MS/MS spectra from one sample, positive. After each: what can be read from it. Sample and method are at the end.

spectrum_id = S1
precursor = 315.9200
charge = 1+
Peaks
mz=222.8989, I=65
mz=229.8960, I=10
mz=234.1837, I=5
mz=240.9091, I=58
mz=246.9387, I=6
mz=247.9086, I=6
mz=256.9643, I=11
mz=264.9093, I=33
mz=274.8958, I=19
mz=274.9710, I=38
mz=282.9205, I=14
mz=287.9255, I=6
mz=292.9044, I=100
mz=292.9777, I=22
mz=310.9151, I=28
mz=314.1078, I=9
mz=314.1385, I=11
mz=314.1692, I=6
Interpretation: Reads as inorganic or metal-containing ion. (p = 0.80). Eluted at 21 s.

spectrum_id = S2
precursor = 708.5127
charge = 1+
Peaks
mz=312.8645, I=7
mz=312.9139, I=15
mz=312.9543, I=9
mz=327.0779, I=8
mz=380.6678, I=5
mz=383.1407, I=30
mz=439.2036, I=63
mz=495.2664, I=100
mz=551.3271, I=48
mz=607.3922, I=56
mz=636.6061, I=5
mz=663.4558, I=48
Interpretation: Losses from the precursor: C2H7N to 663.4558. Formula candidates: C37H76NO7P2+ (82% of fragment height). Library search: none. Eluted at 570 s.

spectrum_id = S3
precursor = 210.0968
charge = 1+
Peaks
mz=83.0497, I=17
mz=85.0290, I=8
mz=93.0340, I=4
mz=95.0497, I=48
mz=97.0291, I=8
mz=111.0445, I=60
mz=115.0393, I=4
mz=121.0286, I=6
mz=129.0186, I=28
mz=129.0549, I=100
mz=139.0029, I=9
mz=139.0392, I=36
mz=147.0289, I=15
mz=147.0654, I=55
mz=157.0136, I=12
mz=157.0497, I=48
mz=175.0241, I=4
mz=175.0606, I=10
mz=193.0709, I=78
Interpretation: Tentatively Quinic acid, O=C(O)C1(O)CC(O)C(O)C(O)C1 or a related isomer (C7H12O6, [M+NH4]+). (p = 0.58). Eluted at 16 s.
Peak formulas, by exact mass: 193.0709 C7H13O6+ (loss of NH3); 175.0606 C7H11O5+ (loss of H2O + NH3); 157.0497 C7H9O4+ (loss of 2 H2O + NH3); 147.0654 C6H11O4+ (loss of CH5NO2); 147.0289 C5H7O5+ (loss of C2H9NO); 139.0392 C7H7O3+ (loss of H9NO3); 129.0549 C6H9O3+ (loss of CH7NO3); 129.0186 C5H5O4+ (loss of C2H11NO2); 121.0286 C7H5O2+ (loss of H11NO4); 111.0445 C6H7O2+ (loss of CH9NO4); 97.0291 C5H5O2+ (loss of C2H11NO4); 95.0497 C6H7O+ (loss of CH9NO5); 93.0340 C6H5O+ (loss of CH11NO5); 85.0290 C4H5O2+ (loss of C3H11NO4); 83.0497 C5H7O+ (loss of C2H9NO5)
Possible structures for C7H12O6 [M+NH4]+ (probability): 0.35 Quinic acid, O=C(O)C1(O)CC(O)C(O)C(O)C1; 0.04 1,2,3,4-tetrahydroxycyclohexane-1-carboxylic acid, O=C(O)C1(O)CCC(O)C(O)C1O; 0.61 other

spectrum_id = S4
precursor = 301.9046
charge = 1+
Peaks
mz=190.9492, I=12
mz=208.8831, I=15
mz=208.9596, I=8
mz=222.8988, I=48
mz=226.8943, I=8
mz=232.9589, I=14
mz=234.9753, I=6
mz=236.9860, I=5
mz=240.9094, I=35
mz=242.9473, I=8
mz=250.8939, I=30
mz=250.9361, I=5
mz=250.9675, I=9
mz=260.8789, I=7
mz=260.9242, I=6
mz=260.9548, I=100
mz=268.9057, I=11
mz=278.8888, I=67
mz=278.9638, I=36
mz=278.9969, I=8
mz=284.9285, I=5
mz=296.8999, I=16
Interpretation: Reads as inorganic or metal-containing ion. (p = 0.65). Eluted at 21 s.

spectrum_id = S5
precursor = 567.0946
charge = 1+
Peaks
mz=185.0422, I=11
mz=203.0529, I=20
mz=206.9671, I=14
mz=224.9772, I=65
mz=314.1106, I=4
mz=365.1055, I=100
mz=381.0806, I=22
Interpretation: Formula candidates: C20H27N2O13S2+ (72% of fragment height). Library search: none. Eluted at 17 s.

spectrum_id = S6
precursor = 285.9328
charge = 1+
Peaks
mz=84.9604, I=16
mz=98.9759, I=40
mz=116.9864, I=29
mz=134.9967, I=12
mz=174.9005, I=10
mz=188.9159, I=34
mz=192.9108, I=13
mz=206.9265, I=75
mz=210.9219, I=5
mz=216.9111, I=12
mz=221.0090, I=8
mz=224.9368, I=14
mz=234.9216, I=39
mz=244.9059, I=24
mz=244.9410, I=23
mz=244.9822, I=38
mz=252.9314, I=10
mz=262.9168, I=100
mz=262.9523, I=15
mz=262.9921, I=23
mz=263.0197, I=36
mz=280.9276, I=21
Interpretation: Reads as inorganic or metal-containing ion. (p = 0.80). Eluted at 20 s.

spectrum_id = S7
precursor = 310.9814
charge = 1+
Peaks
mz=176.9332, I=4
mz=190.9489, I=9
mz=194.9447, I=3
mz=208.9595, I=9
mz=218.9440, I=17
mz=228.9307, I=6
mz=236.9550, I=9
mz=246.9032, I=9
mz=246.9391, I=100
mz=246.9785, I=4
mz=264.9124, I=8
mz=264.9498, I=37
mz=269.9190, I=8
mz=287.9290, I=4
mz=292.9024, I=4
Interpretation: Reads as inorganic or metal-containing ion. (p = 0.65). Eluted at 21 s.

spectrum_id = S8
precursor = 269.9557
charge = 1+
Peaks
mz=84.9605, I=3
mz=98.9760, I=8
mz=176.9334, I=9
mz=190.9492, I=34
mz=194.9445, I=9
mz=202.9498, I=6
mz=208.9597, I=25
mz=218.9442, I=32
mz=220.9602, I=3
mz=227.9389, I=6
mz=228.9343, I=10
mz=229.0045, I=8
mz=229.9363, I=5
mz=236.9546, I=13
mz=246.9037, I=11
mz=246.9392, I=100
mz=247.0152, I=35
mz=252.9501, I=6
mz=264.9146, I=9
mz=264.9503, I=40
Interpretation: Reads as inorganic or metal-containing ion. (p = 0.80). Eluted at 20 s.

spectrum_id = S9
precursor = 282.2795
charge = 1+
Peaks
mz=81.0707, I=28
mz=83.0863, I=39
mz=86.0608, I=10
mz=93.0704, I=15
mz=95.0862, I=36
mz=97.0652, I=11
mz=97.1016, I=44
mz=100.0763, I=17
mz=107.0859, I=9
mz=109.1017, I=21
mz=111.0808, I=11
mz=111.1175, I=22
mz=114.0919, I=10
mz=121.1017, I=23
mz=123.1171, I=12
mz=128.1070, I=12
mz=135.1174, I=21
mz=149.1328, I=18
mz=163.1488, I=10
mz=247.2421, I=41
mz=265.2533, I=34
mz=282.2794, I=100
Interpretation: A weak lead: FA 18:1 amide, C18H35NO, [M+H]+. (p = 0.52). Eluted at 483 s.
Peak formulas, by exact mass: 282.2794 precursor; 265.2533 C18H33O+ (loss of NH3); 247.2421 C18H31+ (loss of H2O + NH3); 149.1328 C11H17+ (loss of C7H19NO); 135.1174 C10H15+ (loss of C8H21NO); 128.1070 C7H14NO+ (loss of C11H22); 123.1171 C9H15+ (loss of C9H21NO); 121.1017 C9H13+ (loss of C9H23NO); 114.0919 C6H12NO+ (loss of C12H24); 111.1175 C8H15+ (loss of C10H21NO); 111.0808 C7H11O+ (loss of C11H25N); 109.1017 C8H13+ (loss of C10H23NO); 107.0859 C8H11+ (loss of C10H25NO); 100.0763 C5H10NO+ (loss of C13H26); 97.1016 C7H13+ (loss of C11H23NO); 97.0652 C6H9O+ (loss of C12H27N); 95.0862 C7H11+ (loss of C11H25NO); 93.0704 C7H9+ (loss of C11H27NO); 86.0608 C4H8NO+ (loss of C14H28); 83.0863 C6H11+ (loss of C12H25NO); 81.0707 C6H9+

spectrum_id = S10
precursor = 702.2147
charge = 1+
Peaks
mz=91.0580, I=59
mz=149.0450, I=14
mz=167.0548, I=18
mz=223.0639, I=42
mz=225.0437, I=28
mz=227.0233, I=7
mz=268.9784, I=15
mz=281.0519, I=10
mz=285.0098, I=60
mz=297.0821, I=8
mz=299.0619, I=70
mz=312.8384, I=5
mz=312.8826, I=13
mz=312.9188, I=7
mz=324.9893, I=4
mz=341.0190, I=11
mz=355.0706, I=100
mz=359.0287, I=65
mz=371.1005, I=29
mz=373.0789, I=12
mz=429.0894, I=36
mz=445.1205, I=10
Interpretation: Reads as siloxane background ion. (p = 0.95). Eluted at 546 s.

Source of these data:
Instrument: Q Exactive
Run type: blank
Title: 10142020 Fe binding compounds
